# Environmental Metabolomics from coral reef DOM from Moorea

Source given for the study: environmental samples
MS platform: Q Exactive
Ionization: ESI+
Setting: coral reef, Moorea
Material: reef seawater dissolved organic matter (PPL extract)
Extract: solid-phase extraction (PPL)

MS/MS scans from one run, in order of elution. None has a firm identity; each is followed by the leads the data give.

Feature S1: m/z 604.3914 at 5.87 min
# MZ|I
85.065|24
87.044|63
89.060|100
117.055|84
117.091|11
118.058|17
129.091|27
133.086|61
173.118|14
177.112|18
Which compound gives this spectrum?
By mass alone: 133.086 C6H13O3+, 129.091 C7H13O2+, 117.091 C6H13O2+, 117.055 C5H9O3+, 89.060 C4H9O2+, 87.044 C4H7O2+, 85.065 C5H9O+. Possible markers: 133.086 (polyethylene glycol unit), 89.060 (polyethylene glycol unit).

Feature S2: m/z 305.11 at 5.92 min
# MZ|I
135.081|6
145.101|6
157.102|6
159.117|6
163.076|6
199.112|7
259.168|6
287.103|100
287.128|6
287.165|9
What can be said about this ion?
By mass alone: 135.081 C9H11O+.

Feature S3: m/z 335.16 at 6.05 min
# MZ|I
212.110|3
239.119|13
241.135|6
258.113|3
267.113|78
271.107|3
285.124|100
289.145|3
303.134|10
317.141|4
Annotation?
No confident match or formula.

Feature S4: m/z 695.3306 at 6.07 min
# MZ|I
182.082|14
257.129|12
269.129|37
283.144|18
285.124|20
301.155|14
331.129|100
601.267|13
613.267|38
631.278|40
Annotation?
Unassigned.

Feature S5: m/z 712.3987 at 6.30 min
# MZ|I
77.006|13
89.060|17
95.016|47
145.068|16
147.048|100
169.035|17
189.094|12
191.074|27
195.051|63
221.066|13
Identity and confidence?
By mass alone: 89.060 C4H9O2+. Possible markers: 89.060 (polyethylene glycol unit).

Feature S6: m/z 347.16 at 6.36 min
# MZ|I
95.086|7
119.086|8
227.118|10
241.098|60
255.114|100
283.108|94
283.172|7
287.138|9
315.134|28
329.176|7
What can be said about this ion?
By mass alone: 119.086 C9H11+, 95.086 C7H11+.

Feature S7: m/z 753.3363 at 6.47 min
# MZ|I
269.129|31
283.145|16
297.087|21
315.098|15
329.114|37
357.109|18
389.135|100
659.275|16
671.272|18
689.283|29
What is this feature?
Not annotated.

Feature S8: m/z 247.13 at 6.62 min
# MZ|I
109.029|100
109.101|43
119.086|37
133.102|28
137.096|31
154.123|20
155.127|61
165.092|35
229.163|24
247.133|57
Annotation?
By mass alone: 165.092 C10H13O2+, 137.096 C9H13O+, 133.102 C10H13+, 119.086 C9H11+, 109.101 C8H13+, 109.029 C6H5O2+.
